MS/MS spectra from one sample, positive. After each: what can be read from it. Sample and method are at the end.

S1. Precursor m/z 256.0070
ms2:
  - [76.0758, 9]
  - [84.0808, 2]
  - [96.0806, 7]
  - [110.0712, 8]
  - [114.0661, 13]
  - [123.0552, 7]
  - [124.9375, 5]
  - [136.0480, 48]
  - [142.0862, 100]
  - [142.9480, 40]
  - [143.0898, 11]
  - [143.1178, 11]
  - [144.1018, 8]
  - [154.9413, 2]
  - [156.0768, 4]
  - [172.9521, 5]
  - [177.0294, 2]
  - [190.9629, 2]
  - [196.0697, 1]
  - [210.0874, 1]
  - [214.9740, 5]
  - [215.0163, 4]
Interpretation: No formula scored well. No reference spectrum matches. Elutes at 19 s.

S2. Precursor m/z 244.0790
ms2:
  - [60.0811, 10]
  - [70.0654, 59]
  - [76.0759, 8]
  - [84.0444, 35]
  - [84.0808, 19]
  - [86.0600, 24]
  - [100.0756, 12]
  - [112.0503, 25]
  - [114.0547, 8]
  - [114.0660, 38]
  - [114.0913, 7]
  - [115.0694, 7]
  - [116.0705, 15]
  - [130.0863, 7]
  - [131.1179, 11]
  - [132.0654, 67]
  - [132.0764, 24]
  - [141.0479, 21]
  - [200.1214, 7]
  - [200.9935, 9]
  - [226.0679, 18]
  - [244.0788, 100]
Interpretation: Ion C8H15NNaO6+, likely [M+Na]+ of C8H15NO6; structure open. Elutes at 19 s.
Annotated peaks: 60.0811 C3H10N+ | 70.0654 C4H8N+ | 76.0759 C3H10NO+ | 84.0444 C4H6NO+ | 84.0808 C5H10N+ | 86.0600 C4H8NO+ | 100.0756 C5H10NO+ | 114.0913 C6H12NO+ | 116.0705 C5H10NO2+ | 130.0863 C6H12NO2+ | 132.0654 C5H10NO3+ | 226.0679 C8H13NNaO5+ (loss of H2O) | 244.0788 C8H15NNaO6+ precursor
Structure candidates for C8H15NO6 [M+Na]+, most likely first: 0.06 N-acetylglucosamine, CC(=O)NC1C(O)OC(CO)C(O)C1O | 0.05 N-Acetyl-D-Mannosamine, CC(=O)NC(C=O)C(O)C(O)C(O)CO | 0.89 none of these

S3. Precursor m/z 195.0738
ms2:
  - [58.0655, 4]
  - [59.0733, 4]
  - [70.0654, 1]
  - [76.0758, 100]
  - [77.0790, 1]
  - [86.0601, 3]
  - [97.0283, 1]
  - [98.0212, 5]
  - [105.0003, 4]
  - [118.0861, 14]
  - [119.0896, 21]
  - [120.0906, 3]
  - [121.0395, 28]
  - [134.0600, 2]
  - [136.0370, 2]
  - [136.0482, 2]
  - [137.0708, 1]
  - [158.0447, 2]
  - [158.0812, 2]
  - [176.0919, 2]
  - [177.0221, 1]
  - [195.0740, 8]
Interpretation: Ion C7H12N2NaO3+, likely [M+Na]+ of C7H12N2O3; structure open. Elutes at 19 s.
Annotated peaks: 76.0758 C3H10NO+ | 98.0212 C2H5NNaO2+ (loss of C5H7NO) | 118.0861 C5H12NO2+ (loss of C2NNaO) | 121.0395 C6H5N2O+ (loss of CH7NaO2) | 195.0740 C7H12N2NaO3+ precursor

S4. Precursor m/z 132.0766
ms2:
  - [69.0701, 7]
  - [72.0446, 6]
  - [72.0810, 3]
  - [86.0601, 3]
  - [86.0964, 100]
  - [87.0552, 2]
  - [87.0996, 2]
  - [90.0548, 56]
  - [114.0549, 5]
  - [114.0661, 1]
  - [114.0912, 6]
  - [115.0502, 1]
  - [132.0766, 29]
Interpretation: The ion is C4H10N3O2+. Much of the strong signal is not assigned to this ion. Elutes at 20 s.

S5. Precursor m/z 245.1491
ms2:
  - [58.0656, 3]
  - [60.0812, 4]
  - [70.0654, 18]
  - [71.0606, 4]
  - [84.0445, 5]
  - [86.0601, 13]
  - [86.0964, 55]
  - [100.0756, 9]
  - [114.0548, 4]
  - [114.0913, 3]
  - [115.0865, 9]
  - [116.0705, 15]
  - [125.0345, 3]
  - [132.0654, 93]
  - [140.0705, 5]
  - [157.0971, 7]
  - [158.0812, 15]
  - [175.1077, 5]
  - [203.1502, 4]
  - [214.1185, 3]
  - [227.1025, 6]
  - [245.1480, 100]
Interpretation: [M+H]+ of C11H20N2O4; a weak lead is CC(C)CC(N)C(=O)N1CC(O)CC1C(=O)O or something close to it. Class: Carboxylic acids and derivatives. Elutes at 21 s.
Annotated peaks: 60.0812 C3H10N+ | 70.0654 C4H8N+ | 71.0606 C3H7N2+ | 84.0445 C4H6NO+ | 86.0601 C4H8NO+ | 86.0964 C5H12N+ | 100.0756 C5H10NO+ | 114.0548 C5H8NO2+ | 115.0865 C5H11N2O+ | 116.0705 C5H10NO2+ | 132.0654 C5H10NO3+ | 140.0705 C7H10NO2+ | 157.0971 C7H13N2O2+ (loss of C4H8O2) | 158.0812 C7H12NO3+ (loss of C4H9NO) | 175.1077 C7H15N2O3+ (loss of C4H6O) | 245.1480 C11H21N2O4+ precursor
Structure candidates for C11H20N2O4 [M+H]+, most likely first: 0.64 CC(C)CC(N)C(=O)N1CC(O)CC1C(=O)O | 0.13 isoleucyl-hydroxyproline, CCC(C)C(N)C(=O)N1CC(O)CC1C(=O)O | 0.23 none of these

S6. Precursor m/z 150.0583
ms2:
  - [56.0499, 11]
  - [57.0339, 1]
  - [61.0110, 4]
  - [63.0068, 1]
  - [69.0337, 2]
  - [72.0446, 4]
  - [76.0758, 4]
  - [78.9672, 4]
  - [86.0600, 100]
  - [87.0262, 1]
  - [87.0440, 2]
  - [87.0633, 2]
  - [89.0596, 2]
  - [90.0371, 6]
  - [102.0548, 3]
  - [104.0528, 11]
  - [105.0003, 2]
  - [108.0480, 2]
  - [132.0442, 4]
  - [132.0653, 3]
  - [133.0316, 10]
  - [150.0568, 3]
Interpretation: Tentatively Methionine, CSCCC(N)C(=O)O (C5H11NO2S, [M+H]+). Elutes at 21 s.
Annotated peaks: 56.0499 C3H6N+ (loss of C2H6O2S) | 76.0758 C3H10NO+ (loss of C2H2OS) | 86.0600 C4H8NO+ (loss of CH4OS) | 90.0371 C3H8NS+ (loss of C2H4O2) | 104.0528 C4H10NS+ (loss of CH2O2) | 133.0316 C5H9O2S+ (loss of NH3) | 150.0568 C5H12NO2S+ precursor
Structure candidates for C5H11NO2S [M+H]+, most likely first: 0.56 Methionine, CSCCC(N)C(=O)O | 0.44 none of these

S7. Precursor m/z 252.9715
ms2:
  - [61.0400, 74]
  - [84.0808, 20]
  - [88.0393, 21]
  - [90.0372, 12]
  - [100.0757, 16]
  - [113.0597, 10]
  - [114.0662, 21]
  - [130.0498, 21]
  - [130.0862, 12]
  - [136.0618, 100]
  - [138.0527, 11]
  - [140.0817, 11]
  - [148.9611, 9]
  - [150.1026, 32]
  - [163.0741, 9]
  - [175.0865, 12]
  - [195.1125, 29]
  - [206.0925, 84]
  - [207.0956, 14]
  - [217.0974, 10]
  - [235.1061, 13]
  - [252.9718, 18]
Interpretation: No formula scored well. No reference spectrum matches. Elutes at 22 s.

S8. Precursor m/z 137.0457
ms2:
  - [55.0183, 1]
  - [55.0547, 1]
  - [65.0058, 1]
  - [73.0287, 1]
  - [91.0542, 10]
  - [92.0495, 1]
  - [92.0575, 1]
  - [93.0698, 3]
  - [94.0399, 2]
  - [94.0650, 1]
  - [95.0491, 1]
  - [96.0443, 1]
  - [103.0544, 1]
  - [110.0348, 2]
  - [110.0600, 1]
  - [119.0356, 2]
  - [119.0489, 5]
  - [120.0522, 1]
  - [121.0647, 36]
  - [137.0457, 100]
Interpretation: The ion is C5H5N4O+. Elutes at 22 s.

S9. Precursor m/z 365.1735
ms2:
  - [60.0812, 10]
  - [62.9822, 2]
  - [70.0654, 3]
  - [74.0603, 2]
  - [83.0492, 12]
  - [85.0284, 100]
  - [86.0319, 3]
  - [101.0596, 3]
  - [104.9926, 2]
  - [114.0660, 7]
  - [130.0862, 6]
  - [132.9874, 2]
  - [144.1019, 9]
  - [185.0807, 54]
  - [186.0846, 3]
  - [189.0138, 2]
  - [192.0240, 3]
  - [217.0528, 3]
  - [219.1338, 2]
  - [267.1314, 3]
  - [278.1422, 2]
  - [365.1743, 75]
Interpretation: Ion C15H29N2O6S+, likely [M+H]+ of C15H28N2O6S; structure open. Elutes at 22 s.
Annotated peaks: 60.0812 C3H10N+ | 83.0492 C5H7O+ | 85.0284 C4H5O2+ | 130.0862 C6H12NO2+ | 144.1019 C7H14NO2+ | 185.0807 C9H13O4+ | 365.1743 C15H29N2O6S+ precursor
Structure candidates for C15H28N2O6S [M+H]+, most likely first: 0.12 CC(SCC(N)C(=O)O)C(C)C(=O)OC(CC(=O)[O-])C[N+](C)(C)C (in silico) | 0.88 none of these

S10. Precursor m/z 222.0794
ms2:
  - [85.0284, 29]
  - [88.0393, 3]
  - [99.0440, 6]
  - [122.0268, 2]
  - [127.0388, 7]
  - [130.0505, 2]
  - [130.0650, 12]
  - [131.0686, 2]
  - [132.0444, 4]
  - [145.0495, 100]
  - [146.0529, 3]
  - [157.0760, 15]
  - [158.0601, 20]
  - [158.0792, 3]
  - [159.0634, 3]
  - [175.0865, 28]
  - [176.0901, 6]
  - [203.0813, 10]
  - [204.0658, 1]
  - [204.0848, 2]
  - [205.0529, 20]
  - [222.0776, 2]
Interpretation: Ion formula probably C8H16NO4S+. This spectrum alone may not be enough to confirm it. Elutes at 23 s.
Annotated peaks: 85.0284 C4H5O2+ | 99.0440 C5H7O2+ | 127.0388 C6H7O3+ (loss of C2H9NOS) | 145.0495 C6H9O4+ (loss of C2H7NS) | 205.0529 C8H13O4S+ (loss of NH3) | 222.0776 C8H16NO4S+ precursor

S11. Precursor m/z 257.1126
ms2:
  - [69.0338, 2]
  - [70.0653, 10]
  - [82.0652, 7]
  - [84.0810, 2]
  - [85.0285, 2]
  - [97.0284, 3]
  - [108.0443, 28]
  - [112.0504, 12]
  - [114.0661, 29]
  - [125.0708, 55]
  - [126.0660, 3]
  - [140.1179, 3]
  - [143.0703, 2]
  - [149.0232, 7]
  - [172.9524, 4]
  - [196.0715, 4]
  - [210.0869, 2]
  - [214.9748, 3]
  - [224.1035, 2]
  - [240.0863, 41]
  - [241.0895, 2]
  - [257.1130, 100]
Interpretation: Ion C11H17N2O5+, likely [M+H]+ of C11H16N2O5; structure open. Elutes at 24 s.
Annotated peaks: 70.0653 C4H8N+ | 82.0652 C5H8N+ | 85.0285 C4H5O2+ | 97.0284 C5H5O2+ | 108.0443 C6H6NO+ | 125.0708 C6H9N2O+ | 149.0232 C8H5O3+ | 240.0863 C11H14NO5+ (loss of NH3) | 257.1130 C11H17N2O5+ precursor
Structure candidates for C11H16N2O5 [M+H]+, most likely first: 0.45 1-(beta-Ribofuranosyl)-1,4-dihydronicotinamide, NC(=O)C1=CN(C2OC(CO)C(O)C2O)C=CC1 | 0.55 none of these

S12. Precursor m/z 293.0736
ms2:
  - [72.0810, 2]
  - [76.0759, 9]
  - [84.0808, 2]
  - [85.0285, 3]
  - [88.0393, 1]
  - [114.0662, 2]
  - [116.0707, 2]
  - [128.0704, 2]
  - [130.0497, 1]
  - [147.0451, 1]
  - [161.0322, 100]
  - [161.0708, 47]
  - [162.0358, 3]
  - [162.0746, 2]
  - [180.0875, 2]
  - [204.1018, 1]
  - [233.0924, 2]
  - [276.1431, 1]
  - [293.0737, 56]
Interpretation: Ion formula probably C11H14N2NaO6+. Elutes at 24 s.
Annotated peaks: 76.0759 C3H10NO+ | 161.0322 C6H6N2NaO2+ | 161.0708 C9H9N2O+ | 293.0737 C11H14N2NaO6+ precursor

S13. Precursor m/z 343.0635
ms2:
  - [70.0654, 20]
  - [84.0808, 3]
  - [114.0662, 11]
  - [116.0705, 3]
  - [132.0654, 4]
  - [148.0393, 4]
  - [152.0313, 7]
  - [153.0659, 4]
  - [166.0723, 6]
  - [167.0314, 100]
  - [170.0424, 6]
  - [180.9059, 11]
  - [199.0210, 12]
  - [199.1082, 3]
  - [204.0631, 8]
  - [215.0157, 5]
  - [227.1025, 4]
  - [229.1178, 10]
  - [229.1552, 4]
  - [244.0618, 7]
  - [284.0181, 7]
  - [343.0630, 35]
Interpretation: Precursor loses C6H8O6 to 167.0314. Low-mass fragments fit 114.0662 C4H8N3O+, 70.0654 C4H8N+. No formula scored well. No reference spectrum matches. Elutes at 25 s.

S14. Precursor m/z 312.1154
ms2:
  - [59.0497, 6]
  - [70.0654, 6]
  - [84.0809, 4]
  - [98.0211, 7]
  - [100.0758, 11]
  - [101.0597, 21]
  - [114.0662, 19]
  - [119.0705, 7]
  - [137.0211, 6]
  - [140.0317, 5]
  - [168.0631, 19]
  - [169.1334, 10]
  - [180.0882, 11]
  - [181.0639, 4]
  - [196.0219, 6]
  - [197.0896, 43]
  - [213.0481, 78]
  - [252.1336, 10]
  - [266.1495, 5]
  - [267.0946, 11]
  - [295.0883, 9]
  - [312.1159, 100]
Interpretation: Ion C11H19N3NaO6+, likely [M+Na]+ of C11H19N3O6; structure open. A better scan would help confirm this. Elutes at 25 s.
Annotated peaks: 59.0497 C3H7O+ | 70.0654 C4H8N+ | 84.0809 C5H10N+ | 98.0211 C2H5NNaO2+ | 100.0758 C5H10NO+ | 101.0597 C5H9O2+ | 114.0662 C4H8N3O+ | 119.0705 C5H11O3+ | 137.0211 C5H6NaO3+ | 140.0317 C4H7NNaO3+ | 168.0631 C6H11NNaO3+ | 169.1334 C9H17N2O+ | 180.0882 C9H12N2O2+• | 196.0219 C6H7NNaO5+ | 197.0896 C7H14N2NaO3+ | 213.0481 C6H10N2NaO5+ (loss of C5H9NO) | 267.0946 C10H16N2NaO5+ (loss of CH3NO) | 312.1159 C11H19N3NaO6+ precursor

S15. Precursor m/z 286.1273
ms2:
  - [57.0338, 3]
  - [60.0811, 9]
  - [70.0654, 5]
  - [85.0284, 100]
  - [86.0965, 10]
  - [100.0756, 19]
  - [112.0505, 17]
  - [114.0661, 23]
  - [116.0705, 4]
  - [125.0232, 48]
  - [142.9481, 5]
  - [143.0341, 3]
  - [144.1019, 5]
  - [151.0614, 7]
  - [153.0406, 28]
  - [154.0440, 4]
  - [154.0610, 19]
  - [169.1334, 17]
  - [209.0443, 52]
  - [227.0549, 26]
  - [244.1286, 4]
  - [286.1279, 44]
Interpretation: Ion C13H20NO6+, likely [M+H]+ of C13H19NO6; structure open. A better scan would help confirm this. Elutes at 26 s.
Annotated peaks: 60.0811 C3H10N+ | 70.0654 C4H8N+ | 85.0284 C4H5O2+ | 86.0965 C5H12N+ | 100.0756 C5H10NO+ | 125.0232 C6H5O3+ | 144.1019 C7H14NO2+ | 209.0443 C10H9O5+ (loss of C3H11NO) | 227.0549 C10H11O6+ (loss of C3H9N) | 286.1279 C13H20NO6+ precursor
Structure candidates for C13H19NO6 [M+H]+, most likely first: 0.41 5-hydroxymethyl-2-furoylcarnitine, C[N+](C)(C)CC(CC(=O)[O-])OC(=O)c1ccc(CO)o1 | 0.05 C=C(C(=C)C(=O)OC(CC(=O)[O-])C[N+](C)(C)C)C(=O)O | 0.54 none of these

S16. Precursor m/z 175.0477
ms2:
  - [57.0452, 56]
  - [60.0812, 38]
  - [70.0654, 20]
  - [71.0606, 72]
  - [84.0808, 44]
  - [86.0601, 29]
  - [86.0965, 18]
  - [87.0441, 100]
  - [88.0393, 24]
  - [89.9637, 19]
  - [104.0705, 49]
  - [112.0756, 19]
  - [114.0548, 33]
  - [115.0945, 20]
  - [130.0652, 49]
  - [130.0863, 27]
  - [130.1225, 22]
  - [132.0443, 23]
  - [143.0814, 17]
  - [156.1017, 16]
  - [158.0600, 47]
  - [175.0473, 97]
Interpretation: Ion formula probably C7H8N2NaO2+. Another ion of the same compound would help confirm this. Elutes at 26 s.

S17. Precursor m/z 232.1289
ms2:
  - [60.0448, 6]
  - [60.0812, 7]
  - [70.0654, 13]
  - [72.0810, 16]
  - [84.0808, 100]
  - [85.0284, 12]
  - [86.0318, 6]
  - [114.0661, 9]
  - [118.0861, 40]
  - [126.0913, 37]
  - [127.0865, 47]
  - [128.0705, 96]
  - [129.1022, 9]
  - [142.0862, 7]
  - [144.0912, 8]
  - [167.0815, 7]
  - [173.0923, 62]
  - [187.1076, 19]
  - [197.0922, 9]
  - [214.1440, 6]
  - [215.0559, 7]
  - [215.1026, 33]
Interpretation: Tentatively N-acetylhomocitrulline, CC(=O)NC(CCCCNC(N)=O)C(=O)O (C9H17N3O4, [M+H]+). Class: Carboxylic acids and derivatives. Elutes at 26 s.
Annotated peaks: 60.0448 C2H6NO+ | 60.0812 C3H10N+ | 70.0654 C4H8N+ | 72.0810 C4H10N+ | 84.0808 C5H10N+ | 85.0284 C4H5O2+ | 114.0661 C4H8N3O+ | 118.0861 C5H12NO2+ | 126.0913 C7H12NO+ | 127.0865 C6H11N2O+ | 128.0705 C6H10NO2+ | 129.1022 C6H13N2O+ | 142.0862 C7H12NO2+ (loss of C2H6N2O2) | 167.0815 C8H11N2O2+ (loss of CH7NO2) | 173.0923 C7H13N2O3+ (loss of C2H5NO) | 187.1076 C8H15N2O3+ (loss of CH3NO) | 197.0922 C9H13N2O3+ (loss of H2O + NH3) | 215.1026 C9H15N2O4+ (loss of NH3)
Structure candidates for C9H17N3O4 [M+H]+, most likely first: 0.55 N-acetylhomocitrulline, CC(=O)NC(CCCCNC(N)=O)C(=O)O | 0.04 6-acetamido-2-(carbamoylamino)hexanoic acid, CC(=O)NCCCCC(NC(N)=O)C(=O)O | 0.41 none of these

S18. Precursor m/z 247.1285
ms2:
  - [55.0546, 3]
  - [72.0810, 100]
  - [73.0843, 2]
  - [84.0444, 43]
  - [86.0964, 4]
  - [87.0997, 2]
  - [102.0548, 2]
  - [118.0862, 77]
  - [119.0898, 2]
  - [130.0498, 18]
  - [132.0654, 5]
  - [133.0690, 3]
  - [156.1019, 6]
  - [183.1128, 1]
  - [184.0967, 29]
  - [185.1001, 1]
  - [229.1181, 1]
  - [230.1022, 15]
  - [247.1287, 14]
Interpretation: [M+H]+ of C10H18N2O5, probably gamma-glutamylvaline, CC(C)C(NC(=O)CCC(N)C(=O)O)C(=O)O. Class: Carboxylic acids and derivatives. Elutes at 26 s.
Annotated peaks: 72.0810 C4H10N+ valine immonium | 84.0444 C4H6NO+ | 118.0862 C5H12NO2+ (*NC(C(=O)O)C(C)C) | 130.0498 C5H8NO3+ (*C(=O)CCC(N)C(=O)O) | 132.0654 C5H10NO3+ (*C(=O)CCC(N)C(=O)O) | 156.1019 C8H14NO2+ (loss of C2H5NO3) | 184.0967 C9H14NO3+ (loss of CH5NO2) | 230.1022 C10H16NO5+ (loss of NH3) | 247.1287 C10H19N2O5+ precursor
Structure candidates for C10H18N2O5 [M+H]+, most likely first: 0.71 gamma-glutamylvaline, CC(C)C(NC(=O)CCC(N)C(=O)O)C(=O)O | 0.04 2-amino-5-[[(1S)-1-carboxybutyl]amino]-5-oxopentanoic acid, CCCC(NC(=O)CCC(N)C(=O)O)C(=O)O | 0.25 none of these

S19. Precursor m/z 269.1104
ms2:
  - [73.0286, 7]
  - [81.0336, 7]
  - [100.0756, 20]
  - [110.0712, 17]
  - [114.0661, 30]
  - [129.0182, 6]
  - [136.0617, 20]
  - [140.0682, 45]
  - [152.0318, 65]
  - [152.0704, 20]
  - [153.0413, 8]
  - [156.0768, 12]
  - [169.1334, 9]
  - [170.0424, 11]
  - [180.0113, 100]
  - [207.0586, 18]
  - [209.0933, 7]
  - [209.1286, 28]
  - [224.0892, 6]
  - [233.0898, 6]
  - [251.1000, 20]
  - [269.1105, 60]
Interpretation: The ion is C10H18N2NaO5+. A better scan would help confirm this. Elutes at 27 s.

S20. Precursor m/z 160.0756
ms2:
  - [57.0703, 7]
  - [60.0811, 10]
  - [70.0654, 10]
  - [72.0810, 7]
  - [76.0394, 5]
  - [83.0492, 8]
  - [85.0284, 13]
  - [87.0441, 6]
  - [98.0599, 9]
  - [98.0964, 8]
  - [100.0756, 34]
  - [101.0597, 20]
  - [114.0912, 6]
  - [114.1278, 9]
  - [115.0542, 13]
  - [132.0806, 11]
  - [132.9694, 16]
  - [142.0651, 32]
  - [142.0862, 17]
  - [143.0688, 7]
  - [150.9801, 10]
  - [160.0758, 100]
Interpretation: Ion C10H10NO+, likely [M+H]+ of C10H9NO; structure open. Elutes at 28 s.

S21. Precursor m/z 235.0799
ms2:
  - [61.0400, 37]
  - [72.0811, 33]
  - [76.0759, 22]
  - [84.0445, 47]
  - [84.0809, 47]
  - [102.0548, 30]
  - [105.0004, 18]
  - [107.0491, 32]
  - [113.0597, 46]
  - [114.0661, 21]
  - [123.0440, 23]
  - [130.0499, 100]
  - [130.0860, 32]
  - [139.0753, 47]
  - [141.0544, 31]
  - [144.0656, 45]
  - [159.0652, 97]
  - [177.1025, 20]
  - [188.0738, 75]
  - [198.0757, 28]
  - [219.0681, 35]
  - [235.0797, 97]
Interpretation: Ion C8H12N4NaO3+, likely [M+Na]+ of C8H12N4O3; structure open. Another ion of the same compound would help confirm this. Elutes at 29 s.
Annotated peaks: 72.0811 C4H10N+ | 76.0759 C3H10NO+ | 84.0445 C4H6NO+ | 84.0809 C5H10N+ | 102.0548 C4H8NO2+ | 113.0597 C6H9O2+ | 114.0661 C4H8N3O+ | 130.0499 C5H8NO3+ | 130.0860 C6H12NO2+ | 144.0656 C6H10NO3+ (loss of C2H2N3Na) | 235.0797 C8H12N4NaO3+ precursor

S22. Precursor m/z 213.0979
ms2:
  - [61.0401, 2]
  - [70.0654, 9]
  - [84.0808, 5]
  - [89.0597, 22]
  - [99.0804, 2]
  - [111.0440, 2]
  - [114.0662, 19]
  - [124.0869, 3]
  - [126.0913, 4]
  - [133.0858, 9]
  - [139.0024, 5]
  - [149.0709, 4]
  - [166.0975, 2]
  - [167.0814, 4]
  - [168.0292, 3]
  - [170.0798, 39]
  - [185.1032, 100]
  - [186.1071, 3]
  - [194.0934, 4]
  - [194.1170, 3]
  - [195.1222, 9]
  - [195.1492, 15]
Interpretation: Tentatively CN(C=O)c1c(N)n(C)c(=O)n(C)c1=O (C8H12N4O3, [M+H]+). Elutes at 30 s.
Annotated peaks: 70.0654 C4H8N+ | 84.0808 C5H10N+ | 89.0597 C4H9O2+ | 114.0662 C4H8N3O+ (loss of C4H5NO2) | 126.0913 C7H12NO+ (loss of CHN3O2) | 170.0798 C6H10N4O2+• | 185.1032 C7H13N4O2+ (loss of CO)
Structure candidates for C8H12N4O3 [M+H]+, most likely first: 0.53 CN(C=O)c1c(N)n(C)c(=O)n(C)c1=O | 0.47 none of these

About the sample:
Source: Homo sapiens
Mass spectrometer: Q Exactive
Clinical group: type 1 diabetes, overweight
Material: urine
Method: C18 RP-UHPLC, positive mode, Q Exactive
Project: IIN - Seed Urine Data
Tags: Urine, Diabetes, Human
MassIVE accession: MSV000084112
